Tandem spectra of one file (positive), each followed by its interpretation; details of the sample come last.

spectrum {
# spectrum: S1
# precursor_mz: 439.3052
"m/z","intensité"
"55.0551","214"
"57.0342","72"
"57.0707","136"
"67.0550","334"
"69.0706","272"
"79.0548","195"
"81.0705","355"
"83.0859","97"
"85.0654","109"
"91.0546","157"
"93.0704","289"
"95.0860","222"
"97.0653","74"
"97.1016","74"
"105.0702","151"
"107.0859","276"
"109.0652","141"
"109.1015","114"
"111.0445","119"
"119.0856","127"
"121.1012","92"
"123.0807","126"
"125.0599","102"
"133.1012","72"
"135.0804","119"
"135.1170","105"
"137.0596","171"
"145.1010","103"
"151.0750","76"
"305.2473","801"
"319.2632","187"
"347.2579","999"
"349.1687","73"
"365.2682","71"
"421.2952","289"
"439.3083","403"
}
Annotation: C25H43O6+; most likely C25H42O6 as [M+H]+. No structure assigned. Collision energy 27.5.
Annotated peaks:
55.0551: C4H7+
57.0342: C3H5O+
57.0707: C4H9+
67.0550: C5H7+
69.0706: C5H9+
79.0548: C6H7+
81.0705: C6H9+
83.0859: C6H11+
85.0654: C5H9O+
91.0546: C7H7+
93.0704: C7H9+
95.0860: C7H11+
97.0653: C6H9O+
97.1016: C7H13+
105.0702: C8H9+
107.0859: C8H11+
109.0652: C7H9O+
109.1015: C8H13+
111.0445: C6H7O2+
119.0856: C9H11+
121.1012: C9H13+
123.0807: C8H11O+
125.0599: C7H9O2+
133.1012: C10H13+
135.0804: C9H11O+
135.1170: C10H15+
137.0596: C8H9O2+
145.1010: C11H13+
151.0750: C9H11O2+
319.2632: C21H35O2+
347.2579: C22H35O3+
421.2952: C25H41O5+
439.3083: precursor

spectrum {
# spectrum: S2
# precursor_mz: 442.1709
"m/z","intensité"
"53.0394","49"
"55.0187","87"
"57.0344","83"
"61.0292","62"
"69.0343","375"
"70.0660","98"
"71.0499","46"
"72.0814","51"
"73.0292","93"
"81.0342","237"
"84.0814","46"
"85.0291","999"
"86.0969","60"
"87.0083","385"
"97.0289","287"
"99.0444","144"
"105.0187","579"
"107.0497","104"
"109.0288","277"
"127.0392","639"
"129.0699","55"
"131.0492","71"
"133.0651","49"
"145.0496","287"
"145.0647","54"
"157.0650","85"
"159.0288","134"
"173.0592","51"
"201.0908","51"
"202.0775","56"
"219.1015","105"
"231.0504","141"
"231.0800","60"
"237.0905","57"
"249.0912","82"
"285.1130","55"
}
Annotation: Best ion formula, uncertain: C20H28NO10+. Collision energy 27.5.
Annotated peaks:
53.0394: C4H5+
55.0187: C3H3O+
57.0344: C3H5O+
61.0292: C2H5O2+
69.0343: C4H5O+
70.0660: C4H8N+
71.0499: C4H7O+
72.0814: C4H10N+
73.0292: C3H5O2+
81.0342: C5H5O+
84.0814: C5H10N+
85.0291: C4H5O2+
86.0969: C5H12N+
87.0083: C3H3O3+
97.0289: C5H5O2+
99.0444: C5H7O2+
105.0187: C3H5O4+
107.0497: C7H7O+
109.0288: C6H5O2+
127.0392: C6H7O3+
129.0699: C10H9+
131.0492: C9H7O+
133.0651: C9H9O+
145.0496: C6H9O4+
145.0647: C10H9O+
157.0650: C11H9O+
159.0288: C6H7O5+
173.0592: C11H9O2+
201.0908: C13H13O2+
219.1015: C13H15O3+
231.0504: C9H11O7+
249.0912: C17H13O2+
285.1130: C17H17O4+

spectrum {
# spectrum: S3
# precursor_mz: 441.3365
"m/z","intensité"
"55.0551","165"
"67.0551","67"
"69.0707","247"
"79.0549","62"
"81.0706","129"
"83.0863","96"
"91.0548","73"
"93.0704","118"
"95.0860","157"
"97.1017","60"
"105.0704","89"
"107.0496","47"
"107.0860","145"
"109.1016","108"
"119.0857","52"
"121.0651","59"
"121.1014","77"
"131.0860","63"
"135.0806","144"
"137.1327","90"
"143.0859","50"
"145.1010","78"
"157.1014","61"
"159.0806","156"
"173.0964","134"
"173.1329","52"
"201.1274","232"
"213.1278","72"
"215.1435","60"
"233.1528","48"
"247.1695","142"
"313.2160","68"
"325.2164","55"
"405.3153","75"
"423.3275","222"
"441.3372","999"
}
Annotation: C29H45O3+; most likely C29H44O3 as [M+H]+. No structure assigned. Collision energy 27.5.
Candidates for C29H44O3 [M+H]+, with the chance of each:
C=C(CCC(C)C1CCC2C3=C(C(=O)C(O)C21C)C1(C)CCCC(C)C1CC3=O)C(C)C: 0.16
C=C(CCC(C)C1CCC2(C)C3=C(C(=O)CC12C)C1(C)CCC(O)CC1CC3=O)C(C)C: 0.07
CC(C)C(=CCO)CCC(C)C1CCC2C3=CC(=O)C4CC(O)CCC4(C)C3=CCC21C: 0.03
Antcamphorol J, C=C(CCC(C)C1CCC2C3=C(C(=O)CC21C)C1(C)CCC(=O)C(C)C1CC3O)C(C)C: 0.03
not listed: 0.71
Annotated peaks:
55.0551: C4H7+
67.0551: C5H7+
69.0707: C5H9+
79.0549: C6H7+
81.0706: C6H9+
83.0863: C6H11+
91.0548: C7H7+
93.0704: C7H9+
95.0860: C7H11+
97.1017: C7H13+
105.0704: C8H9+
107.0496: C7H7O+
107.0860: C8H11+
109.1016: C8H13+
119.0857: C9H11+
121.0651: C8H9O+
121.1014: C9H13+
131.0860: C10H11+
135.0806: C9H11O+
137.1327: C10H17+
143.0859: C11H11+
145.1010: C11H13+
157.1014: C12H13+
159.0806: C11H11O+
173.0964: C12H13O+
173.1329: C13H17+
201.1274: C14H17O+
213.1278: C15H17O+
215.1435: C15H19O+
247.1695: C16H23O2+
325.2164: C22H29O2+
405.3153: C29H41O+
423.3275: C29H43O2+
441.3372: precursor

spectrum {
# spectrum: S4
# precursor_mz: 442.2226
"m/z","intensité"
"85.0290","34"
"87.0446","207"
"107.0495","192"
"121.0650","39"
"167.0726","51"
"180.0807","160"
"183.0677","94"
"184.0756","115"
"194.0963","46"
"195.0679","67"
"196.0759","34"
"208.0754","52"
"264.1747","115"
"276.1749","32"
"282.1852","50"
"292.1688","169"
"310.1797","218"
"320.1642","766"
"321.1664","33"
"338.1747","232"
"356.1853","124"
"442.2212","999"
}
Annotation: Best ion formula, uncertain: C25H32NO6+. Collision energy 27.5.

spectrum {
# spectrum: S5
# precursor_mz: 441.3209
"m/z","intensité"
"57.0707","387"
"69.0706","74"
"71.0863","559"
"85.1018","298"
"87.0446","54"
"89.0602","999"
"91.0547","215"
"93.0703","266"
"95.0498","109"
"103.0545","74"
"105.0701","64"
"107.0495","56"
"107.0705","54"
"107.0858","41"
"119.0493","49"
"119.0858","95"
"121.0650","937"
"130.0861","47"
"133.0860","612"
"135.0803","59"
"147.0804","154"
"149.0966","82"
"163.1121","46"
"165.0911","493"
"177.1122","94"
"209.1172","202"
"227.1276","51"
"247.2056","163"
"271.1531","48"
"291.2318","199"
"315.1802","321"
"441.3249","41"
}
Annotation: [M+H]+ of C25H44O6; a weak lead is CCCCCCCCCc1ccc(OCCOCCOCCOCCOCCO)cc1 or something close to it. Collision energy 27.5.
Candidates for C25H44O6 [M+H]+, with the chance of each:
CCCCCCCCCc1ccc(OCCOCCOCCOCCOCCO)cc1: 0.28
CCCCCCC(C)(C)c1ccc(OCCOCCOCCOCCOCCO)cc1: 0.14
not listed: 0.58
Annotated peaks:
57.0707: C4H9+
69.0706: C5H9+
71.0863: C5H11+
85.1018: C6H13+
87.0446: C4H7O2+
91.0547: C7H7+
93.0703: C7H9+
95.0498: C6H7O+
103.0545: C8H7+
105.0701: C8H9+
107.0495: C7H7O+
107.0705: C4H11O3+
107.0858: C8H11+
119.0493: C8H7O+
119.0858: C9H11+
121.0650: C8H9O+
135.0803: C9H11O+
147.0804: C10H11O+
149.0966: C10H13O+
163.1121: C11H15O+
165.0911: C10H13O2+
209.1172: C12H17O3+
227.1276: C12H19O4+
247.2056: C17H27O+
291.2318: C19H31O2+
315.1802: C16H27O6+
441.3249: precursor

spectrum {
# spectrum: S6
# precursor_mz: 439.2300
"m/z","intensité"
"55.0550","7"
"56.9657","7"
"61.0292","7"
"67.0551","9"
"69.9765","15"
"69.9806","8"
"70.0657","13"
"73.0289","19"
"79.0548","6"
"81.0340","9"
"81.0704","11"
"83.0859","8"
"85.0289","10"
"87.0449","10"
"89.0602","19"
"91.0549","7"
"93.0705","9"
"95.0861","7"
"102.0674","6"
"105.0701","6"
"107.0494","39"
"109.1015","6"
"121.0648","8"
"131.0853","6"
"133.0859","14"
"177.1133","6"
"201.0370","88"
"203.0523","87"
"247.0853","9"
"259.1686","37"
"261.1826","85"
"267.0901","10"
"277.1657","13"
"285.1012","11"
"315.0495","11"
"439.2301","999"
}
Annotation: Mass differences fit C6H12O6 to 259.1686. By mass alone: 133.0859 C6H13O3+, 121.0648 C8H9O+, 109.1015 C8H13+, 107.0494 C7H7O+, 105.0701 C8H9+, 95.0861 C7H11+, 93.0705 C7H9+, 91.0549 C7H7+, 89.0602 C4H9O2+, 85.0289 C4H5O2+, 83.0859 C6H11+, 81.0704 C6H9+, 81.0340 C5H5O+, 79.0548 C6H7+, 73.0289 C3H5O2+, 70.0657 C4H8N+. Often a marker: 133.0859 (polyethylene glycol unit), 89.0602 (polyethylene glycol unit); isomers are possible. Collision energy 27.5.

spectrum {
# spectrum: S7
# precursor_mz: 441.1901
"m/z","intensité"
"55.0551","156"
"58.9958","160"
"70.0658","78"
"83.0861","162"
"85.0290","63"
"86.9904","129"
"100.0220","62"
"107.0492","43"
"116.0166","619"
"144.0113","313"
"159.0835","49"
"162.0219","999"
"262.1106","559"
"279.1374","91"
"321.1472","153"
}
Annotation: By mass alone: 85.0290 C4H5O2+, 83.0861 C6H11+, 70.0658 C4H8N+. Tentative formulas, best first: C17H33N2O9S+, score 0.14. Collision energy 27.5.

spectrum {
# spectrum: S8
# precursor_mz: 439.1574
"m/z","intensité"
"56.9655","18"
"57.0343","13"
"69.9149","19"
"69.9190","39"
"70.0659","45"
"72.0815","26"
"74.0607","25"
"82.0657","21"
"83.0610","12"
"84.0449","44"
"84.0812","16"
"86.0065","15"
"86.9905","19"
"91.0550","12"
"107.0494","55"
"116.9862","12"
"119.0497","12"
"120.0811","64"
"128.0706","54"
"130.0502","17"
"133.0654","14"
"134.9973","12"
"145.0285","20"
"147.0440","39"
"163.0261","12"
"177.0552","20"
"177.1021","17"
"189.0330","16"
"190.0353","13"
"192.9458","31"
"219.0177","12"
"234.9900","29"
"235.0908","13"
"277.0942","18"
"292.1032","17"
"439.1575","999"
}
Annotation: By mass alone: 130.0502 C5H8NO3+, 128.0706 C6H10NO2+, 120.0811 C8H10N+, 107.0494 C7H7O+, 91.0550 C7H7+, 84.0812 C5H10N+, 84.0449 C4H6NO+, 83.0610 C4H7N2+, 82.0657 C5H8N+, 74.0607 C3H8NO+, 72.0815 C4H10N+. Often a marker: 120.0811 (phenylalanine immonium), 91.0550 (benzyl or tropylium), 84.0812 (lysine or pipecolate immonium); isomers are possible. Tentative formulas, best first: C17H23N6O8+, score 0.09. Collision energy 27.5.

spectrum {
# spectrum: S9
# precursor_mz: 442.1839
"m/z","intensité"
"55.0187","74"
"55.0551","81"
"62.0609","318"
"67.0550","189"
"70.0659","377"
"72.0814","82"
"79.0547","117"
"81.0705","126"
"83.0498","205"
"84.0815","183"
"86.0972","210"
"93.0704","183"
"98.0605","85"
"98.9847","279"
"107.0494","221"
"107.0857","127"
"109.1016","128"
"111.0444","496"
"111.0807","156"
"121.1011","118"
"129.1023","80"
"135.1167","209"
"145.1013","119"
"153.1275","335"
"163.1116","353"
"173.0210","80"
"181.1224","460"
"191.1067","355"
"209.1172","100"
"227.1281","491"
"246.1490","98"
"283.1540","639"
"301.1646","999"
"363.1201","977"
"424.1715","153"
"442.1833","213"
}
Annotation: Tentative formulas, best first: C17H33NO10P+, score 0.67; C22H29NNaO7+, score 0.19. Top candidate: [M+H]+ of C17H32NO10P. Under C17H33NO10P+: assigned ions: 363.1201 C15H24O8P+, 301.1646 C15H25O6+, 283.1540 C15H23O5+, 246.1490 C15H20NO2+, 227.1281 C12H19O4+, 209.1172 C12H17O3+, 191.1067 C12H15O2+, 181.1224 C11H17O2+, 173.0210 C3H10O6P+, 163.1116 C11H15O+, 153.1275 C10H17O+, 145.1013 C11H13+, 135.1167 C10H15+, 121.1011 C9H13+, 111.0807 C7H11O+, 111.0444 C6H7O2+, 109.1016 C8H13+, 107.0857 C8H11+, 107.0494 C7H7O+, 98.9847 H4O4P+, 98.0605 C5H8NO+, 93.0704 C7H9+, 86.0972 C5H12N+, 84.0815 C5H10N+, 83.0498 C5H7O+, 81.0705 C6H9+, 79.0547 C6H7+, 72.0814 C4H10N+, 70.0659 C4H8N+, 67.0550 C5H7+, 62.0609 C2H8NO+, 55.0551 C4H7+, 55.0187 C3H3O+. Collision energy 27.5.

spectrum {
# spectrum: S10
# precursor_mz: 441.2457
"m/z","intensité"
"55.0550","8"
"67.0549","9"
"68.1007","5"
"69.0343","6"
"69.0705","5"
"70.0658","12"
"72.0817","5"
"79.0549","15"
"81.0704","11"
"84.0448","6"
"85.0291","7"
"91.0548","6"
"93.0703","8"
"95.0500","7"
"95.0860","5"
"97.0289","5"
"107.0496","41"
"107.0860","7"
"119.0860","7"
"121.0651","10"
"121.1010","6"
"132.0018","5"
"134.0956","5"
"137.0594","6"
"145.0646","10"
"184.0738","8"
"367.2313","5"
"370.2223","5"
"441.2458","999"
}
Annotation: By mass alone: 121.1010 C9H13+, 121.0651 C8H9O+, 119.0860 C9H11+, 107.0860 C8H11+, 107.0496 C7H7O+, 97.0289 C5H5O2+, 95.0860 C7H11+, 93.0703 C7H9+, 91.0548 C7H7+, 85.0291 C4H5O2+, 84.0448 C4H6NO+, 81.0704 C6H9+, 79.0549 C6H7+, 70.0658 C4H8N+, 69.0705 C5H9+, 67.0549 C5H7+. Often a marker: 70.0658 (proline immonium); isomers are possible. Collision energy 27.5.

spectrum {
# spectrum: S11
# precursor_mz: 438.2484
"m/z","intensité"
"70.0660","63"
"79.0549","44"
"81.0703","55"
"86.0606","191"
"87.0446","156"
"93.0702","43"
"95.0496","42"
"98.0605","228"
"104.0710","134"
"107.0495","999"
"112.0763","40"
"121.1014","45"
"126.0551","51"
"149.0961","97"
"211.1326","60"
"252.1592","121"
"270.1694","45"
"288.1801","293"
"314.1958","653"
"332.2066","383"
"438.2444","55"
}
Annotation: By mass alone: 149.0961 C10H13O+, 126.0551 C6H8NO2+, 107.0495 C7H7O+, 104.0710 C4H10NO2+, 98.0605 C5H8NO+, 87.0446 C4H7O2+, 86.0606 C4H8NO+, 81.0703 C6H9+. Collision energy 27.5.

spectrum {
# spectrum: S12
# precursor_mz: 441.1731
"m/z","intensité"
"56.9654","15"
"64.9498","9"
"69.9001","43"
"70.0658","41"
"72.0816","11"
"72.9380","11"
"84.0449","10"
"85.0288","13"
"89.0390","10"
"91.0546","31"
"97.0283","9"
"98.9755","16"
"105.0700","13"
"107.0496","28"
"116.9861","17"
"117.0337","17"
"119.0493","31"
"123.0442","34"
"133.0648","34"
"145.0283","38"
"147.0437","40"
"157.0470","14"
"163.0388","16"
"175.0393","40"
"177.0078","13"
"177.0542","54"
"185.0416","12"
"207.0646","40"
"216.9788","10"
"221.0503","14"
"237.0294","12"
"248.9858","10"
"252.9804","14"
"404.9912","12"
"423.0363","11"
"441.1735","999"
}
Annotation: By mass alone: 133.0648 C9H9O+, 123.0442 C7H7O2+, 107.0496 C7H7O+, 105.0700 C8H9+, 97.0283 C5H5O2+, 91.0546 C7H7+, 89.0390 C7H5+, 85.0288 C4H5O2+, 84.0449 C4H6NO+, 70.0658 C4H8N+. Often a marker: 91.0546 (benzyl or tropylium), 84.0449 (glutamate or glutamine fragment), 70.0658 (proline immonium); isomers are possible. Collision energy 27.5.

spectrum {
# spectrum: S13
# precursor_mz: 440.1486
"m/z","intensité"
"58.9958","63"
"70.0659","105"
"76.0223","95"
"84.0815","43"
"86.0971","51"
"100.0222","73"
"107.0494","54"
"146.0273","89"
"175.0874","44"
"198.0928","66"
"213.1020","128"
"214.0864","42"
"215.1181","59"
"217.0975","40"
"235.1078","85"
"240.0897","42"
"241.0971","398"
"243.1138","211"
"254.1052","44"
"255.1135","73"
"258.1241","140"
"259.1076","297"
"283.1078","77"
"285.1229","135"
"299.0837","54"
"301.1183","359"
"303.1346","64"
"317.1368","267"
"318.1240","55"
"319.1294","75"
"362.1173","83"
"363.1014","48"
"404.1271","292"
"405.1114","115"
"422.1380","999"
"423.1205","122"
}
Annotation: C19H26N3O7S+; most likely C19H25N3O7S as [M+H]+. No structure assigned. Collision energy 27.5.
Annotated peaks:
58.9958: C2H3S+
70.0659: C4H8N+
76.0223: C2H6NS+
84.0815: C5H10N+
86.0971: C5H12N+
100.0222: C4H6NS+
107.0494: C7H7O+
146.0273: C5H8NO2S+
175.0874: C10H11N2O+
198.0928: C13H12NO+
213.1020: C13H13N2O+
215.1181: C13H15N2O+
217.0975: C12H13N2O2+
235.1078: C12H15N2O3+
241.0971: C14H13N2O2+
243.1138: C14H15N2O2+
255.1135: C15H15N2O2+
258.1241: C14H16N3O2+
259.1076: C14H15N2O3+
283.1078: C16H15N2O3+
301.1183: C16H17N2O4+
303.1346: C16H19N2O4+
319.1294: C16H19N2O5+
362.1173: C17H20N3O4S+
363.1014: C17H19N2O5S+
405.1114: C19H21N2O6S+
422.1380: C19H24N3O6S+

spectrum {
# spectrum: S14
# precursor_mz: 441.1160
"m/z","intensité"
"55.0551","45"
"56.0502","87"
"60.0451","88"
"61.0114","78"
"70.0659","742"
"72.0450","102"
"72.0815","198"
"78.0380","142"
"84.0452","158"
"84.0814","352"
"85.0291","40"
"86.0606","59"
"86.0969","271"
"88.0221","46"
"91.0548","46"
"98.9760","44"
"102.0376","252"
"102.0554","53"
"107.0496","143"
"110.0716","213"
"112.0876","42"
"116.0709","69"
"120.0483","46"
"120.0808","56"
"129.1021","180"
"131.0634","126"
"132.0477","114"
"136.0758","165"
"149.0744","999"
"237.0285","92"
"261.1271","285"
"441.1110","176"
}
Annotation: By mass alone: 136.0758 C8H10NO+, 129.1021 C6H13N2O+, 120.0808 C8H10N+, 116.0709 C5H10NO2+, 110.0716 C5H8N3+, 107.0496 C7H7O+, 102.0554 C4H8NO2+, 86.0969 C5H12N+, 86.0606 C4H8NO+, 84.0814 C5H10N+, 84.0452 C4H6NO+, 72.0815 C4H10N+, 72.0450 C3H6NO+. Often a marker: 136.0758 (tyrosine immonium), 110.0716 (histidine immonium), 86.0969 (leucine or isoleucine immonium); isomers are possible. Collision energy 27.5.

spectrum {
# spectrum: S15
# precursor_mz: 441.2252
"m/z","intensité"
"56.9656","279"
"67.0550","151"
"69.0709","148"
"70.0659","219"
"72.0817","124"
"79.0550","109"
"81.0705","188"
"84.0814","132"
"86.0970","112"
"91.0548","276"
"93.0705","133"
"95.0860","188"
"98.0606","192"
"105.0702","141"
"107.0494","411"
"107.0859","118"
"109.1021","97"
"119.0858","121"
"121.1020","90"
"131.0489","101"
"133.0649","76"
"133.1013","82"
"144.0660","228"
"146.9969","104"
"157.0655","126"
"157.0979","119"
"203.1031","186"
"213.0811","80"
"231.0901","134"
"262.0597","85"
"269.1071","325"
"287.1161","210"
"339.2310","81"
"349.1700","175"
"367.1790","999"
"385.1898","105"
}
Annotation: By mass alone: 157.0979 C7H13N2O2+, 144.0660 C6H10NO3+, 133.1013 C10H13+, 121.1020 C9H13+, 119.0858 C9H11+, 107.0859 C8H11+, 107.0494 C7H7O+, 105.0702 C8H9+, 98.0606 C5H8NO+, 95.0860 C7H11+, 93.0705 C7H9+, 91.0548 C7H7+, 86.0970 C5H12N+, 84.0814 C5H10N+, 81.0705 C6H9+, 79.0550 C6H7+. Often a marker: 91.0548 (benzyl or tropylium); isomers are possible. Collision energy 27.5.

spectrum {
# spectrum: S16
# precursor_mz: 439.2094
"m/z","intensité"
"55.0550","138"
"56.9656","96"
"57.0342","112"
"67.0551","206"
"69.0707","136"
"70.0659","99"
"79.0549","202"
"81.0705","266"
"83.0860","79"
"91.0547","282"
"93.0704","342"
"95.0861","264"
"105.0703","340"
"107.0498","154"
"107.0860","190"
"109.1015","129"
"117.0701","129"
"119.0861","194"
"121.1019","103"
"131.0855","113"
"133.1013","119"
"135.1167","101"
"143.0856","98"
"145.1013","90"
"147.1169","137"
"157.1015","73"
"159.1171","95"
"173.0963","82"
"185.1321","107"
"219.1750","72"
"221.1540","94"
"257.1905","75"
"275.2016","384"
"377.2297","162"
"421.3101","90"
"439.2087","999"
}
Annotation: By mass alone: 159.1171 C12H15+, 157.1015 C12H13+, 147.1169 C11H15+, 145.1013 C11H13+, 143.0856 C11H11+, 135.1167 C10H15+, 133.1013 C10H13+, 131.0855 C10H11+, 121.1019 C9H13+, 119.0861 C9H11+, 117.0701 C9H9+, 109.1015 C8H13+, 107.0860 C8H11+, 107.0498 C7H7O+, 105.0703 C8H9+, 95.0861 C7H11+, 93.0704 C7H9+, 91.0547 C7H7+, 83.0860 C6H11+, 81.0705 C6H9+, 79.0549 C6H7+. Often a marker: 91.0547 (benzyl or tropylium); isomers are possible. Collision energy 27.5.

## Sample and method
Study organism: Cucurbita moschata
MS platform: Q Exactive
Study: Reference metabolome of Cucurbita moschata, several tissues, redundant spectra removed
